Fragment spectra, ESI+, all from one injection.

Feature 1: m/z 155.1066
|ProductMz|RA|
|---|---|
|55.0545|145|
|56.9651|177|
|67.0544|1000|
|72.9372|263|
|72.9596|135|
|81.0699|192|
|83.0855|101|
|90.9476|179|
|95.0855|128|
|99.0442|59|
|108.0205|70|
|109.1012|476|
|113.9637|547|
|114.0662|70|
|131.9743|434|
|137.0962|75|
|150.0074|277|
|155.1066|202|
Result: Ion C9H15O2+, likely [M+H]+ of C9H14O2; structure open. Eluted at 10.3 min.
Fragment ions: 55.0545 C4H7+; 67.0544 C5H7+ (loss of C4H8O2); 81.0699 C6H9+ (loss of C3H6O2); 83.0855 C6H11+ (loss of C3H4O2); 95.0855 C7H11+ (loss of C2H4O2); 99.0442 C5H7O2+ (loss of C4H8); 109.1012 C8H13+ (loss of CH2O2); 137.0962 C9H13O+ (loss of H2O); 155.1066 C9H15O2+ precursor

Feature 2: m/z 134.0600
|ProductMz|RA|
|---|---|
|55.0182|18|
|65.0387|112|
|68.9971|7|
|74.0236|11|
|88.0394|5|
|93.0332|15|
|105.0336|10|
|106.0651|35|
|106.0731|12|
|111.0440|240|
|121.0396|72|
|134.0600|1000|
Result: Composition C8H8NO+; not identified further. Eluted at 10.3 min.

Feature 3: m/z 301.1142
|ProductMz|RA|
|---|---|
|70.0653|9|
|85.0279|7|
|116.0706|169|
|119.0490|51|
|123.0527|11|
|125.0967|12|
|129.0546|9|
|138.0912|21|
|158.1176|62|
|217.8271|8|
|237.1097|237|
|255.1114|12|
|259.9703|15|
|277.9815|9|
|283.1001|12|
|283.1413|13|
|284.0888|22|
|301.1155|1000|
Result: Fragments with one fitting formula: 158.1176 C8H16NO2+, 138.0912 C8H12NO+, 116.0706 C5H10NO2+. Eluted at 10.3 min.

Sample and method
Species: Homo sapiens
Run details: treatment: nonsmokers; material: urine; method: LC-MS/MS positive, data-dependent MS2 setting IE1
Dataset: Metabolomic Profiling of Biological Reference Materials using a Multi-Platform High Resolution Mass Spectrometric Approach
